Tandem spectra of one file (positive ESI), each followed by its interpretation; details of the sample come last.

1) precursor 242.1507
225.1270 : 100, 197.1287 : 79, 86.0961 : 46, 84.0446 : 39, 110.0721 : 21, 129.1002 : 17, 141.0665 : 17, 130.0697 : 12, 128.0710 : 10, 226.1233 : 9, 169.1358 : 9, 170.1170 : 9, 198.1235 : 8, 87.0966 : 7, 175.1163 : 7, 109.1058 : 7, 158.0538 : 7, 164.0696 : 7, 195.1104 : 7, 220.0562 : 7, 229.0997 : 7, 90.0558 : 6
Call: Losses from the precursor: CH3NO to 197.1287. Fragments: 197.1287 C10H17N2O2+, 141.0665 C6H9N2O2+, 128.0710 C6H10NO2+, 110.0721 C5H8N3+, 86.0961 C5H12N+, 84.0446 C4H6NO+. C11H20N3O3+; most likely C11H19N3O3 as [M+H]+. No structure assigned. Confidence 0.78. Retention 73 s.
Candidates for C11H19N3O3 [M+H]+, with the chance of each: CC(C)CC1NC(=O)C(CCC(N)=O)NC1=O (51%); 3-(5-butan-2-yl-3,6-dioxopiperazin-2-yl)propanamide, CCC(C)C1NC(=O)C(CCC(N)=O)NC1=O (in silico) (4%); other (45%)

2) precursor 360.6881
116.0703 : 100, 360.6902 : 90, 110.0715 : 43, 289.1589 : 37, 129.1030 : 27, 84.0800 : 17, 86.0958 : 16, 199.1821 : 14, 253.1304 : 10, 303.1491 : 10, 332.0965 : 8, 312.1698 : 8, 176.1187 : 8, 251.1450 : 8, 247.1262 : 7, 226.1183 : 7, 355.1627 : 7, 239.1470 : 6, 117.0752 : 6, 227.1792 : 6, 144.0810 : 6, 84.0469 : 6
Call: By mass alone: 144.0810 C10H10N+, 129.1030 C6H13N2O+, 116.0703 C5H10NO2+, 86.0958 C5H12N+, 84.0800 C5H10N+. Retention 76 s.

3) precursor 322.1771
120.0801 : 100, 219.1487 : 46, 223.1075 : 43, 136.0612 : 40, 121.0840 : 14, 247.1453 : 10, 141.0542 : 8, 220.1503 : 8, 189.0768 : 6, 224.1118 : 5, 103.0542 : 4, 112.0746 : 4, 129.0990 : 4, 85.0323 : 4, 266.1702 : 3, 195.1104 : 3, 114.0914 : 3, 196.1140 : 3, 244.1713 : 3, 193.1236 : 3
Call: Main product ions: 247.1453 C14H19N2O2+, 223.1075 C11H15N2O3+, 219.1487 C13H19N2O+, 141.0542 C7H9O3+, 136.0612 C4H10NO4+, 120.0801 C8H10N+. Likely Val-Phe-Gly, CC(C)C(N)C(=O)NC(Cc1ccccc1)C(=O)NCC(=O)O or a close isomer (C16H23N3O4, [M+H]+). Confidence 0.75. Retention 68 s.
Candidates for C16H23N3O4 [M+H]+, with the chance of each: Val-Phe-Gly, CC(C)C(N)C(=O)NC(Cc1ccccc1)C(=O)NCC(=O)O (75%); other (25%)

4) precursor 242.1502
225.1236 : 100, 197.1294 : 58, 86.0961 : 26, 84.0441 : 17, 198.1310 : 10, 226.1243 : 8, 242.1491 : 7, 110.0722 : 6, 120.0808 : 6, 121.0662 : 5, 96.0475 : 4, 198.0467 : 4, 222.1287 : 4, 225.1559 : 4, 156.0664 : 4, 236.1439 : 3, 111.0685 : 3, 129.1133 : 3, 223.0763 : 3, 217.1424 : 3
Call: Losses from the precursor: NH3 to 225.1236, CH3NO to 197.1294. Fragments: 225.1236 C11H17N2O3+, 197.1294 C10H17N2O2+, 86.0961 C5H12N+. [M+H]+ of C11H19N3O3; a weak lead is CC(C)CC1NC(=O)C(CCC(N)=O)NC1=O or something close to it. Likely class: Carboxylic acids and derivatives. Confidence 0.66. Retention 72 s.
Candidates for C11H19N3O3 [M+H]+, with the chance of each: CC(C)CC1NC(=O)C(CCC(N)=O)NC1=O (66%); 3-(5-butan-2-yl-3,6-dioxopiperazin-2-yl)propanamide, CCC(C)C1NC(=O)C(CCC(N)=O)NC1=O (in silico) (3%); other (31%)

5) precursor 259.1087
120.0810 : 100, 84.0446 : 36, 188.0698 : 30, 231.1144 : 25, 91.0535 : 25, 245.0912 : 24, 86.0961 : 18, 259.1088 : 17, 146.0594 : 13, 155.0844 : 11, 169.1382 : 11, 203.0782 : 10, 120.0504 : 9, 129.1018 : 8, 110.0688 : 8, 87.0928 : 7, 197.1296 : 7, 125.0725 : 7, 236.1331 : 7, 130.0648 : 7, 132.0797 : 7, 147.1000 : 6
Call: Losses from the precursor: CO to 231.1144. Fragment formulas: 245.0912 C13H13N2O3+, 188.0698 C11H10NO2+, 146.0594 C9H8NO+, 120.0810 C8H10N+, 91.0535 C7H7+, 84.0446 C4H6NO+. Best ion formula, uncertain: C14H15N2O3+. Confidence 0.64. Retention 73 s.

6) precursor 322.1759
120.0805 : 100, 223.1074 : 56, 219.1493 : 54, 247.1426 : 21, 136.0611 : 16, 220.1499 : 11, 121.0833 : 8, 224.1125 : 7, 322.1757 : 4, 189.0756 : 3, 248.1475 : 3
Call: Losses from the precursor: C2H5NO2 to 247.1426. Likely Val-Phe-Gly, CC(C)C(N)C(=O)NC(Cc1ccccc1)C(=O)NCC(=O)O or a close isomer (C16H23N3O4, [M+H]+). Confidence 0.78. Retention 70 s.
Candidates for C16H23N3O4 [M+H]+, with the chance of each: Val-Phe-Gly, CC(C)C(N)C(=O)NC(Cc1ccccc1)C(=O)NCC(=O)O (78%); other (22%)

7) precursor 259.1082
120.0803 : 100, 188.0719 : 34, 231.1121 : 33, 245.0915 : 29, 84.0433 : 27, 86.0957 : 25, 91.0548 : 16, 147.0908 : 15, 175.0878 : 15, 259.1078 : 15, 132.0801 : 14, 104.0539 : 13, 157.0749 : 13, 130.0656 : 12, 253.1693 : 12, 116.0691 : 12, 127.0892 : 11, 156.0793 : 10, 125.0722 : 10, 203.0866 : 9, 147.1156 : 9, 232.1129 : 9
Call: Losses from the precursor: CO to 231.1121, C5H7NO3 to 130.0656. Main product ions: 245.0915 C13H13N2O3+, 231.1121 C13H15N2O2+, 188.0719 C11H10NO2+, 120.0803 C8H10N+, 91.0548 C7H7+, 84.0433 C4H6NO+. Best ion formula, uncertain: C14H15N2O3+. Confidence 0.64. Retention 72 s.

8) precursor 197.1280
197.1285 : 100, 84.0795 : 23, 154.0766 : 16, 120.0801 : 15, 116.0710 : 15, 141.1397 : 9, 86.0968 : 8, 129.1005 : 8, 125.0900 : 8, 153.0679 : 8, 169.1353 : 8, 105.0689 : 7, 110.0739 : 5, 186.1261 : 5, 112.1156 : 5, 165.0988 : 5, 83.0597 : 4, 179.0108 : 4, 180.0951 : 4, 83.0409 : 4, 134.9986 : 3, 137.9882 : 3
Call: Main product ions: 141.1397 C8H17N2+, 120.0801 C8H10N+, 116.0710 C5H10NO2+, 105.0689 C8H9+, 86.0968 C5H12N+, 84.0795 C5H10N+. Best ion formula, uncertain: C10H17N2O2+. Possibly formed in the source. Retention 70 s.

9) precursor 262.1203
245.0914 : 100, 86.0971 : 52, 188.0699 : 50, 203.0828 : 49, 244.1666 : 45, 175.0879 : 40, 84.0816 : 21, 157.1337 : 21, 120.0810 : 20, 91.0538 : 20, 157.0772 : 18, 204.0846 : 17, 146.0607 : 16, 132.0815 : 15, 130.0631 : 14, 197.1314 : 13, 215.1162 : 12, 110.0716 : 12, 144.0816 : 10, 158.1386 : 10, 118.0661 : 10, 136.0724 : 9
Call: [M+H]+ of C13H15N3O3; a weak lead is Glycyl-tryptophan, NCC(=O)NC(Cc1c[nH]c2ccccc12)C(=O)O or something close to it. Confidence 0.50. Retention 72 s.
Candidates for C13H15N3O3 [M+H]+, with the chance of each: Glycyl-tryptophan, NCC(=O)NC(Cc1c[nH]c2ccccc12)C(=O)O (25%); Trp-gly, NC(Cc1c[nH]c2ccccc12)C(=O)NCC(=O)O (6%); other (69%)

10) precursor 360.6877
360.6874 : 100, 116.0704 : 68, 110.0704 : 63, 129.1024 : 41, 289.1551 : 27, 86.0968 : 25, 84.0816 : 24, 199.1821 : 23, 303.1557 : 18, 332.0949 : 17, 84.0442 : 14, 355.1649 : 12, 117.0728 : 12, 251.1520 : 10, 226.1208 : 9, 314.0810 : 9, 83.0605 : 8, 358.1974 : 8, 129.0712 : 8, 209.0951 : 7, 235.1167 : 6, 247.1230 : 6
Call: By mass alone: 116.0704 C5H10NO2+, 86.0968 C5H12N+, 84.0816 C5H10N+, 84.0442 C4H6NO+, 83.0605 C4H7N2+. Retention 75 s.

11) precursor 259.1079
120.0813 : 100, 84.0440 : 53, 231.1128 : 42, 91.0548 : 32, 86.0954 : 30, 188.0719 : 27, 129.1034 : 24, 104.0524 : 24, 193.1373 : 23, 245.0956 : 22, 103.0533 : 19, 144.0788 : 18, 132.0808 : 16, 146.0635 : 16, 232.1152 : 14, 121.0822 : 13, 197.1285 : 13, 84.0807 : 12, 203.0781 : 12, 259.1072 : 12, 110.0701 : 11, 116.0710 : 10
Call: Losses from the precursor: CO to 231.1128. Fragments: 231.1128 C13H15N2O2+, 132.0808 C9H10N+, 120.0813 C8H10N+, 103.0533 C8H7+, 91.0548 C7H7+, 84.0440 C4H6NO+. Best ion formula, uncertain: C14H15N2O3+. Confidence 0.64. Retention 74 s.

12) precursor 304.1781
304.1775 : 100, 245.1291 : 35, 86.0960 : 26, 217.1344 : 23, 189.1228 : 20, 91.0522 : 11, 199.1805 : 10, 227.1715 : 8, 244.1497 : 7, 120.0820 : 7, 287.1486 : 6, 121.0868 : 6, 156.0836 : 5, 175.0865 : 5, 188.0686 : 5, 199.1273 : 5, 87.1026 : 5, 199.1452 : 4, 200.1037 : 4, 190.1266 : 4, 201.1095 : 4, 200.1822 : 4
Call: Fragments: 287.1486 C15H19N4O2+, 245.1291 C14H17N2O2+, 217.1344 C13H17N2O+, 86.0960 C5H12N+. C15H22N5O2+; most likely C15H21N5O2 as [M+H]+. No structure assigned. Confidence 0.72. Retention 69 s.
Candidates for C15H21N5O2 [M+H]+, with the chance of each: N=C(N)NCCCC1NC(=O)C(Cc2ccccc2)NC1=O (41%); other (59%)

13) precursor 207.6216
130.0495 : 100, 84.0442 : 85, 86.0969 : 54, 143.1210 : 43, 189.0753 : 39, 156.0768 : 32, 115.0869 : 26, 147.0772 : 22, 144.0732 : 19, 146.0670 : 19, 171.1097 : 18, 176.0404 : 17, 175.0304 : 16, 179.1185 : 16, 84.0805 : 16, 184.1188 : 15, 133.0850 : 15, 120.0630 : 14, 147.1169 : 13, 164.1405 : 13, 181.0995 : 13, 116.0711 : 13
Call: Unassigned. Retention 69 s.

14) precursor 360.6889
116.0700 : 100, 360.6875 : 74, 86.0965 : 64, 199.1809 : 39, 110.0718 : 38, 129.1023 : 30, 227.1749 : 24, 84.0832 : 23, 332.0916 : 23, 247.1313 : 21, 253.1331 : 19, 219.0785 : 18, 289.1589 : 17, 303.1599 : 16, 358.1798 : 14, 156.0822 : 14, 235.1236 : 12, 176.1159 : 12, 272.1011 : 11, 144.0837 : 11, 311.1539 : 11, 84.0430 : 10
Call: By mass alone: 116.0700 C5H10NO2+, 86.0965 C5H12N+. Retention 74 s.

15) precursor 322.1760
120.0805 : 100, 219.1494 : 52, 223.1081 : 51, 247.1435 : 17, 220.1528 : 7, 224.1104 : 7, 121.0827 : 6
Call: Losses from the precursor: C2H5NO2 to 247.1435. Assigned ions: 247.1435 C14H19N2O2+, 223.1081 C11H15N2O3+, 219.1494 C13H19N2O+, 120.0805 C8H10N+. Likely Val-Phe-Gly, CC(C)C(N)C(=O)NC(Cc1ccccc1)C(=O)NCC(=O)O or a close isomer (C16H23N3O4, [M+H]+). Confidence 0.79. Retention 71 s.
Candidates for C16H23N3O4 [M+H]+, with the chance of each: Val-Phe-Gly, CC(C)C(N)C(=O)NC(Cc1ccccc1)C(=O)NCC(=O)O (79%); other (21%)

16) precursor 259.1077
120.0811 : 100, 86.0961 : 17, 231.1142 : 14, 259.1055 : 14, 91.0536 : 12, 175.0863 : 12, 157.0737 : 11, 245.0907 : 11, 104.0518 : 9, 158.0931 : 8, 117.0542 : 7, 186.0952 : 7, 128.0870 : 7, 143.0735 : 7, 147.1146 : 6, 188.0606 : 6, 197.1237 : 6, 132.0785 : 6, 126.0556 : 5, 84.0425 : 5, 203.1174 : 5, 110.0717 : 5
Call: Fragment formulas: 245.0907 C13H13N2O3+, 231.1142 C13H15N2O2+, 175.0863 C10H11N2O+, 120.0811 C8H10N+, 117.0542 C5H9O3+, 91.0536 C7H7+. C14H15N2O3+; most likely C14H14N2O3 as [M+H]+. No structure assigned. Confidence 0.82. Retention 75 s.

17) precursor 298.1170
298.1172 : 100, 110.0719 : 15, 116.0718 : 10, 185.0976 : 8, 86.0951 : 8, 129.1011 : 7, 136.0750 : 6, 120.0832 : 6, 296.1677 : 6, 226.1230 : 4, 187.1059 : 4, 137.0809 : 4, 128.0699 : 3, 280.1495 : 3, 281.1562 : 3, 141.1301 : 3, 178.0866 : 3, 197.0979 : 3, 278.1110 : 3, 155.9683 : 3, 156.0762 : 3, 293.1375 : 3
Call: Composition C14H17N3NaO3+; not identified further. Another ion of the same compound would help confirm this. Retention 73 s.

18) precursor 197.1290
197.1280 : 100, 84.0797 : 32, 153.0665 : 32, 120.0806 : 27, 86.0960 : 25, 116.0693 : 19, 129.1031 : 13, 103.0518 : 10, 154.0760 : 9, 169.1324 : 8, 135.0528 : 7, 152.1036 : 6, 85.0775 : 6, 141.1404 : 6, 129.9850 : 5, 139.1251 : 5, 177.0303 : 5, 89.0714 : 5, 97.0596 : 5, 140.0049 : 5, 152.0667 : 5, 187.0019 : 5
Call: Fragments: 153.0665 C7H9N2O2+, 120.0806 C8H10N+, 84.0797 C5H10N+. Best ion formula, uncertain: C10H17N2O2+. Possibly formed in the source. Confidence 0.69. Retention 69 s.

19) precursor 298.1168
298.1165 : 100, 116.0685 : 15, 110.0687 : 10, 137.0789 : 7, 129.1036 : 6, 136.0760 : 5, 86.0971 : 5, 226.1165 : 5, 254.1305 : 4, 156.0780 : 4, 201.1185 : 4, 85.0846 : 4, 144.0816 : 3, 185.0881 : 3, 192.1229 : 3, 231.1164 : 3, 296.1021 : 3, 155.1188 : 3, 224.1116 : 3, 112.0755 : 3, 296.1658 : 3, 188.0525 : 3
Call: Best ion formula, uncertain: C14H17N3NaO3+. Another ion of the same compound would help confirm this. Retention 75 s.

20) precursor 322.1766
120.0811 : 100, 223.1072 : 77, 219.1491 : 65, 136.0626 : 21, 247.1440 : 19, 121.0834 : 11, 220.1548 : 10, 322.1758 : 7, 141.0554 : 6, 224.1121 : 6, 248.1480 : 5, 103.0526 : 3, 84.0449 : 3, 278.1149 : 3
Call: Losses from the precursor: C2H5NO2 to 247.1440. Fragments: 247.1440 C14H19N2O2+, 223.1072 C11H15N2O3+, 219.1491 C13H19N2O+, 120.0811 C8H10N+. Likely Val-Phe-Gly, CC(C)C(N)C(=O)NC(Cc1ccccc1)C(=O)NCC(=O)O or a close isomer (C16H23N3O4, [M+H]+). Confidence 0.77. Retention 69 s.
Candidates for C16H23N3O4 [M+H]+, with the chance of each: Val-Phe-Gly, CC(C)C(N)C(=O)NC(Cc1ccccc1)C(=O)NCC(=O)O (77%); other (23%)

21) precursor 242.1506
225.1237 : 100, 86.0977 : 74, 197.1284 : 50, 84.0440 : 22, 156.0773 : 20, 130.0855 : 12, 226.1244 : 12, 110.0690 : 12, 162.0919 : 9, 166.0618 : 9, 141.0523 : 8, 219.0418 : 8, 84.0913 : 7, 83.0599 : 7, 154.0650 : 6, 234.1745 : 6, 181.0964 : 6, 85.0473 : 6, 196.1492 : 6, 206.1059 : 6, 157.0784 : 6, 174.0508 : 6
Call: Losses from the precursor: NH3 to 225.1237, CH3NO to 197.1284. Fragments: 225.1237 C11H17N2O3+, 197.1284 C10H17N2O2+. Best ion formula, uncertain: C11H20N3O3+. Confidence 0.59. Retention 72 s.
Candidates for C11H19N3O3 [M+H]+, with the chance of each: CC(C)CC1NC(=O)C(CCC(N)=O)NC1=O (14%); CCCC(C)(N)C(=O)NC1CC(=O)N(C)C1=O (5%); other (81%)

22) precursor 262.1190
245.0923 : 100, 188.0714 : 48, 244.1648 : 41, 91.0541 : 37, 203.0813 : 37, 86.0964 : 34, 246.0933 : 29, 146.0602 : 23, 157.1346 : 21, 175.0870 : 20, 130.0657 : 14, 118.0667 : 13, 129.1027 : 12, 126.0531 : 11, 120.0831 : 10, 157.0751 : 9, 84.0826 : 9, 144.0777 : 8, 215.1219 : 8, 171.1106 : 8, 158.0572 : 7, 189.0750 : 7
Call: Losses from the precursor: NH3 to 245.0923. Fragments: 245.0923 C13H13N2O3+, 188.0714 C11H10NO2+, 91.0541 C7H7+. [M+H]+ of C13H15N3O3; a weak lead is Glycyl-tryptophan, NCC(=O)NC(Cc1c[nH]c2ccccc12)C(=O)O or something close to it. Confidence 0.51. Retention 72 s.
Candidates for C13H15N3O3 [M+H]+, with the chance of each: Glycyl-tryptophan, NCC(=O)NC(Cc1c[nH]c2ccccc12)C(=O)O (37%); other (63%)

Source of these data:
Organism listed for the study: Homo sapiens
Mass spectrometer: maXis
Extract: SPE, 100% methanol elution
Setting: anaerobic
Material: culture supernatant
Method: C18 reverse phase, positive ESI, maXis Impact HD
Strain: Bacteroides stercoris CC31F
Medium: tryptic soy broth
Dataset: HMP cultures full set
